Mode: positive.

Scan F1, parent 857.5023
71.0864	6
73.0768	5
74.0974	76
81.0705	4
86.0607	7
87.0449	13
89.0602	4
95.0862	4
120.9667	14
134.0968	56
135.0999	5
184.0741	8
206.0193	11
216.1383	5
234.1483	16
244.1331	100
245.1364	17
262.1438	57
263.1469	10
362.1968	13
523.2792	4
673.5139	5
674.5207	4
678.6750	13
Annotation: Low-mass fragments fit 134.0968 C9H12N+, 87.0449 C4H7O2+, 86.0607 C4H8NO+, 74.0974 C4H12N+, 73.0768 C3H9N2+, 71.0864 C5H11+. RT 970 s.

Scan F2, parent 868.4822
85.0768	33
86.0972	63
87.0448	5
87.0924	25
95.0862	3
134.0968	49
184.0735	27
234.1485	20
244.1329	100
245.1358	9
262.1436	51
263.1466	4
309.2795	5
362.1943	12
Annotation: Low-mass fragments fit 134.0968 C9H12N+, 87.0924 C4H11N2+, 86.0972 C5H12N+, 85.0768 C4H9N2+. RT 970 s.

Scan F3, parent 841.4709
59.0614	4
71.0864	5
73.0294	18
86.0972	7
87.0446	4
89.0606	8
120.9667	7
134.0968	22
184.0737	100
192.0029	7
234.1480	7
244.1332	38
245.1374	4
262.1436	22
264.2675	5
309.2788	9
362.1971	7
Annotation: Low-mass fragments fit 134.0968 C9H12N+, 89.0606 C4H9O2+, 86.0972 C5H12N+, 73.0294 C3H5O2+. RT 970 s.

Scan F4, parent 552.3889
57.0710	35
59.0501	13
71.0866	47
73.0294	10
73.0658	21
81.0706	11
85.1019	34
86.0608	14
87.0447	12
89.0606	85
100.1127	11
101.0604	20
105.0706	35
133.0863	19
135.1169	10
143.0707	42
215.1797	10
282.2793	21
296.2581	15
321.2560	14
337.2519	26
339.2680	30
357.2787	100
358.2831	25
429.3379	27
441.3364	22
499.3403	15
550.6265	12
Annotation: Ion formula probably C31H54NO7+. RT 970 s.
Assigned peaks: 441.3364 C29H45O3+; 429.3379 C28H45O3+; 357.2787 C24H37O2+; 296.2581 C18H34NO2+; 282.2793 C18H36NO+; 215.1797 C16H23+; 143.0707 C7H11O3+; 135.1169 C10H15+; 105.0706 C8H9+; 101.0604 C5H9O2+; 87.0447 C4H7O2+; 85.1019 C6H13+; 81.0706 C6H9+; 73.0658 C4H9O+; 73.0294 C3H5O2+; 71.0866 C5H11+; 59.0501 C3H7O+; 57.0710 C4H9+

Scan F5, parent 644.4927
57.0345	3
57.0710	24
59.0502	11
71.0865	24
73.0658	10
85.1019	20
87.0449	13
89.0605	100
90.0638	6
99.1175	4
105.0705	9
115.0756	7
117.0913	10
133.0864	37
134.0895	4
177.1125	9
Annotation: [M+NH4]+ of C32H66O11; a weak lead is CCCCCCCCCCCCOCCOCCOCCOCCOCCOCCOCCOCCOCCOCCO or something close to it. Likely class: Organooxygen compounds. RT 970 s.
Ranked candidates for C32H66O11 [M+NH4]+: CCCCCCCCCCCCOCCOCCOCCOCCOCCOCCOCCOCCOCCOCCO: 0.53; not listed: 0.47
Assigned peaks: 177.1125 C8H17O4+; 133.0864 C6H13O3+; 117.0913 C6H13O2+; 115.0756 C6H11O2+; 105.0705 C8H9+; 99.1175 C7H15+; 89.0605 C4H9O2+; 87.0449 C4H7O2+; 85.1019 C6H13+; 73.0658 C4H9O+; 71.0865 C5H11+; 59.0502 C3H7O+; 57.0710 C4H9+

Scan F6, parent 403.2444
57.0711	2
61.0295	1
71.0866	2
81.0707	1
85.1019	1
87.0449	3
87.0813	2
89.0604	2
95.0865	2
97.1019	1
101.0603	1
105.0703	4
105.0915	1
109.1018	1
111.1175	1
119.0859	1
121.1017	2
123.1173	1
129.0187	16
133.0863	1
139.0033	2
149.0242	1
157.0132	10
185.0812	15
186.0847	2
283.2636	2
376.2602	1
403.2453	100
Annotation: Low-mass fragments fit 121.1017 C9H13+, 105.0703 C8H9+, 101.0603 C5H9O2+, 95.0865 C7H11+, 89.0604 C4H9O2+, 87.0813 C5H11O+, 87.0449 C4H7O2+, 81.0707 C6H9+, 71.0866 C5H11+. Commonly read as 89.0604 (polyethylene glycol unit), though other structures fit. RT 971 s.

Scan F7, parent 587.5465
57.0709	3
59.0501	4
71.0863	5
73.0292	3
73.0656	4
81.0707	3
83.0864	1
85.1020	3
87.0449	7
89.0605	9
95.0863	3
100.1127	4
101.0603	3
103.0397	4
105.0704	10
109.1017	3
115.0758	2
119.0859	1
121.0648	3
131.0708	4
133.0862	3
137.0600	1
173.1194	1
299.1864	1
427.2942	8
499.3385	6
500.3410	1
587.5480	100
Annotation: Low-mass fragments fit 131.0708 C6H11O3+, 119.0859 C9H11+, 115.0758 C6H11O2+, 109.1017 C8H13+, 105.0704 C8H9+, 103.0397 C4H7O3+, 101.0603 C5H9O2+, 100.1127 C6H14N+, 95.0863 C7H11+, 89.0605 C4H9O2+, 87.0449 C4H7O2+, 85.1020 C6H13+, 83.0864 C6H11+, 81.0707 C6H9+, 73.0656 C4H9O+, 73.0292 C3H5O2+, 71.0863 C5H11+, 59.0501 C3H7O+, 57.0709 C4H9+. Commonly read as 89.0605 (polyethylene glycol unit), though other structures fit. RT 971 s.

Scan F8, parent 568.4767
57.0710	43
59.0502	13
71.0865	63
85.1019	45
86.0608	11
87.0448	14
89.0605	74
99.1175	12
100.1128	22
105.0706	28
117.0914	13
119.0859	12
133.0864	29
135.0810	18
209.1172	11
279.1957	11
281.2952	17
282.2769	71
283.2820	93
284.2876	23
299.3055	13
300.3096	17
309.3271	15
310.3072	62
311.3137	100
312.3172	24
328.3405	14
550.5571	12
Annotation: Ion formula probably C30H66NO8+. RT 971 s.

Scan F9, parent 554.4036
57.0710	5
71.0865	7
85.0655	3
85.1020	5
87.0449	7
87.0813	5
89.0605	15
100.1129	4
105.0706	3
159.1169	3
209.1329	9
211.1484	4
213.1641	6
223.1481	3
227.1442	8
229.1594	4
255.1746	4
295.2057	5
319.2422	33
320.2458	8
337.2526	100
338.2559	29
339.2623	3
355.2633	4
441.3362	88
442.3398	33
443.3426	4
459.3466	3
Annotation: Likely formula C31H52O7 ([M+NH4]+, ion C31H56NO7+). RT 972 s.

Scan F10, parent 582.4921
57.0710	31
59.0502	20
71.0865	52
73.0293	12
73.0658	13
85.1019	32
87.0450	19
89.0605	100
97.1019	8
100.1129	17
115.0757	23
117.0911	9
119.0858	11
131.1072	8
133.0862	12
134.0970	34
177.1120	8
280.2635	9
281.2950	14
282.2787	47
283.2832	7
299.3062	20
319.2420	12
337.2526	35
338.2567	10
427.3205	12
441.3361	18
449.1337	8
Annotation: Ion formula probably C31H68NO8+. Likely class: Organooxygen compounds. RT 972 s.
Assigned peaks: 282.2787 C18H36NO+; 280.2635 C18H34NO+; 131.1072 C7H15O2+; 119.0858 C9H11+; 117.0911 C6H13O2+; 115.0757 C6H11O2+; 97.1019 C7H13+; 87.0450 C4H7O2+; 85.1019 C6H13+; 73.0658 C4H9O+; 73.0293 C3H5O2+; 71.0865 C5H11+; 59.0502 C3H7O+; 57.0710 C4H9+

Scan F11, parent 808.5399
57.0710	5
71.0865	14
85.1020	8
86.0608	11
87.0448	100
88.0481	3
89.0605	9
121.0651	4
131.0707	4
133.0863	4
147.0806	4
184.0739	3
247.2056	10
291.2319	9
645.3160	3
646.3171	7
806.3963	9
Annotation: Ion formula probably C41H78NO14+. RT 973 s.
Ranked candidates for C41H74O14 [M+NH4]+: CCCCCCCCCc1ccc(OCCOCCOCCOCCOCCOCCOCCOCCOCCOCCOCCOCCOC(C)=O)cc1: 0.43; not listed: 0.57
Assigned peaks: 291.2319 C19H31O2+; 247.2056 C17H27O+; 89.0605 C4H9O2+; 87.0448 C4H7O2+; 85.1020 C6H13+; 71.0865 C5H11+; 57.0710 C4H9+

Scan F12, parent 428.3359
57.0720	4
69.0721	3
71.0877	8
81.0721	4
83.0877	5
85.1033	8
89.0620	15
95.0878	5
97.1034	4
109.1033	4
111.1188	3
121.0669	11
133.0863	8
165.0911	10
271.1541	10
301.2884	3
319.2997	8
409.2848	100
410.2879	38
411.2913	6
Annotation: Ion formula C24H46NO5+; adduct and structure open. A better scan would help confirm this. Much of the strong signal is not assigned to this ion. RT 973 s.

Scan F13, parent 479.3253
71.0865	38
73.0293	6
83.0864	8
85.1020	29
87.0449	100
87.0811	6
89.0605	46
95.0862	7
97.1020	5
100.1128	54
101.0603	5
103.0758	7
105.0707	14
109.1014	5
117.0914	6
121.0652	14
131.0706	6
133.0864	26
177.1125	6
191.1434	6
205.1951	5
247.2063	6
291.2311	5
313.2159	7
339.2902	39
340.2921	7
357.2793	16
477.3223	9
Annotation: Low-mass fragments fit 133.0864 C6H13O3+, 117.0914 C6H13O2+, 109.1014 C8H13+, 105.0707 C8H9+, 103.0758 C5H11O2+, 100.1128 C6H14N+, 97.1020 C7H13+, 95.0862 C7H11+, 89.0605 C4H9O2+, 87.0811 C5H11O+, 87.0449 C4H7O2+, 85.1020 C6H13+, 83.0864 C6H11+, 73.0293 C3H5O2+, 71.0865 C5H11+. Commonly read as 133.0864 (polyethylene glycol unit), 89.0605 (polyethylene glycol unit), though other structures fit. RT 973 s.

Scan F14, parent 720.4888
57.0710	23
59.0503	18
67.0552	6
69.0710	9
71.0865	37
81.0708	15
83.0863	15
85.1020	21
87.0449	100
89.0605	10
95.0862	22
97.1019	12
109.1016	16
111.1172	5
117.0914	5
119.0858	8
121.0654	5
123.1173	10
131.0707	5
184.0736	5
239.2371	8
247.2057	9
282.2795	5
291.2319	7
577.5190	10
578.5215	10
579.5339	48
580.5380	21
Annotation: Likely formula C37H66O12 ([M+NH4]+, ion C37H70NO12+). RT 974 s.
Ranked candidates for C37H66O12 [M+NH4]+: CCCCCCCCCc1ccc(OCCOCCOCCOCCOCCOCCOCCOCCOCCOCCOC(C)=O)cc1: 0.14; CCCCCCCCCc1ccc(OCCOCCOCCOCCOCCOCCOCCOCCOCCOCCC(=O)OC)cc1: 0.12; not listed: 0.74
Assigned peaks: 291.2319 C19H31O2+; 282.2795 C18H36NO+; 247.2057 C17H27O+; 239.2371 C16H31O+; 131.0707 C6H11O3+; 123.1173 C9H15+; 119.0858 C9H11+; 117.0914 C6H13O2+; 111.1172 C8H15+; 109.1016 C8H13+; 97.1019 C7H13+; 95.0862 C7H11+; 89.0605 C4H9O2+; 87.0449 C4H7O2+; 85.1020 C6H13+; 83.0863 C6H11+; 81.0708 C6H9+; 71.0865 C5H11+; 69.0710 C5H9+; 67.0552 C5H7+; 59.0503 C3H7O+; 57.0710 C4H9+

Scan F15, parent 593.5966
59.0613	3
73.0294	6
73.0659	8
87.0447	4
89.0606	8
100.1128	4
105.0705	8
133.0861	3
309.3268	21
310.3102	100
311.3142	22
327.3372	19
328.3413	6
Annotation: [M+H]+ of C38H76N2O2; probably CCCCCCCCCCCCCCCCCC(=O)NCCNC(=O)CCCCCCCCCCCCCCCCC or a near isomer. Likely class: Fatty Acyls. RT 975 s.
Ranked candidates for C38H76N2O2 [M+H]+: CCCCCCCCCCCCCCCCCC(=O)NCCNC(=O)CCCCCCCCCCCCCCCCC: 0.73; not listed: 0.27
Assigned peaks: 327.3372 C20H43N2O+; 310.3102 C20H40NO+; 309.3268 C20H41N2+; 105.0705 C8H9+; 100.1128 C6H14N+; 87.0447 C4H7O2+; 73.0659 C4H9O+; 73.0294 C3H5O2+

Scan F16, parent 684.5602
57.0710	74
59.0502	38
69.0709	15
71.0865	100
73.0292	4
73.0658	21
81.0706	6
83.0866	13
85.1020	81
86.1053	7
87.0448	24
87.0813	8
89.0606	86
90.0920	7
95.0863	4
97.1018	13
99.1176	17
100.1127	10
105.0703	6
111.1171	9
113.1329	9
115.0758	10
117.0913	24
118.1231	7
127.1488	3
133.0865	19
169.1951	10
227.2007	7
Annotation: Likely formula C36H74O10 ([M+NH4]+, ion C36H78NO10+). Likely class: Organooxygen compounds. RT 975 s.
Ranked candidates for C36H74O10 [M+NH4]+: CCCCCCCCCCCCOCC(C)OCC(C)OCC(C)OCC(C)OCC(C)OCC(C)OCCOCCOCCO: 0.23; CCCCCCCCCCCCCCCCCCOCCOCCOCCOCCOCCOCCOCCOCCOCCO: 0.06; CCCCCCCCCCCCCCOCC(C)OCC(C)OCC(C)OCC(C)OCCOCCOCCOCCOCCO: 0.04; not listed: 0.67
Assigned peaks: 227.2007 C14H27O2+; 169.1951 C12H25+; 117.0913 C6H13O2+; 115.0758 C6H11O2+; 113.1329 C8H17+; 111.1171 C8H15+; 105.0703 C8H9+; 99.1176 C7H15+; 97.1018 C7H13+; 87.0813 C5H11O+; 87.0448 C4H7O2+; 85.1020 C6H13+; 83.0866 C6H11+; 81.0706 C6H9+; 73.0658 C4H9O+; 71.0865 C5H11+; 69.0709 C5H9+; 59.0502 C3H7O+; 57.0710 C4H9+

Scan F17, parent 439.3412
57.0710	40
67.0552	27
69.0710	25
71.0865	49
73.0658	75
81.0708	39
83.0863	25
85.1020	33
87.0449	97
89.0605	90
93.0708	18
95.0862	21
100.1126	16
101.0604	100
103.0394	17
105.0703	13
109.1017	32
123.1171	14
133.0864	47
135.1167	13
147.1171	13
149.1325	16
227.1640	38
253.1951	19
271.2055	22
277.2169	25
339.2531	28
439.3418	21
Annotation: Ion formula probably C26H47O5+. RT 976 s.
Assigned peaks: 439.3418 C26H47O5+ precursor; 339.2531 C20H35O4+; 277.2169 C18H29O2+; 227.1640 C13H23O3+; 149.1325 C11H17+; 147.1171 C11H15+; 135.1167 C10H15+; 123.1171 C9H15+; 109.1017 C8H13+; 105.0703 C8H9+; 103.0394 C4H7O3+; 101.0604 C5H9O2+; 95.0862 C7H11+; 93.0708 C7H9+; 87.0449 C4H7O2+; 85.1020 C6H13+; 83.0863 C6H11+; 81.0708 C6H9+; 73.0658 C4H9O+; 71.0865 C5H11+; 69.0710 C5H9+; 67.0552 C5H7+; 57.0710 C4H9+

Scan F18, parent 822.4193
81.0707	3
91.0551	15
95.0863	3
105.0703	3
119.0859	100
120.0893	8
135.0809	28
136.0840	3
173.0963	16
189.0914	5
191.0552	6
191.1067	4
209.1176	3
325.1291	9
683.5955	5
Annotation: Low-mass fragments fit 119.0859 C9H11+, 91.0551 C7H7+. Commonly read as 91.0551 (benzyl or tropylium), though other structures fit. RT 977 s.

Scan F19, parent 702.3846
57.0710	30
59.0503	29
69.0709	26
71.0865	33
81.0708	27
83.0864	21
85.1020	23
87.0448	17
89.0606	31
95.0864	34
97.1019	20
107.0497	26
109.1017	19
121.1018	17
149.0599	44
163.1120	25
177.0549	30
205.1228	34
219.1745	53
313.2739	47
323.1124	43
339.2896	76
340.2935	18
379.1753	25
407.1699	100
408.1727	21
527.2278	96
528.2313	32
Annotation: Likely formula C38H52O11 ([M+NH4]+, ion C38H56NO11+). RT 977 s.
Assigned peaks: 527.2278 C29H35O9+; 407.1699 C21H27O8+; 379.1753 C20H27O7+; 339.2896 C21H39O3+; 323.1124 C16H19O7+; 313.2739 C19H37O3+; 219.1745 C15H23O+; 205.1228 C13H17O2+; 177.0549 C10H9O3+; 163.1120 C11H15O+; 149.0599 C9H9O2+; 121.1018 C9H13+; 109.1017 C8H13+; 107.0497 C7H7O+; 97.1019 C7H13+; 95.0864 C7H11+; 87.0448 C4H7O2+; 85.1020 C6H13+; 83.0864 C6H11+; 81.0708 C6H9+; 71.0865 C5H11+; 69.0709 C5H9+; 59.0503 C3H7O+; 57.0710 C4H9+

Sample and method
Source: Fusarium fujikuroi
Acquired on: Q Exactive
Run details: medium: low-nitrogen ICI medium (6 mM NH4NO3); treatment: conditioned medium of R. solanacearum GMI1000 (ralsolamycin producer); material: culture extract
Title: Fusarium
Keywords: Co-Culture 10% ICI 100% ICI
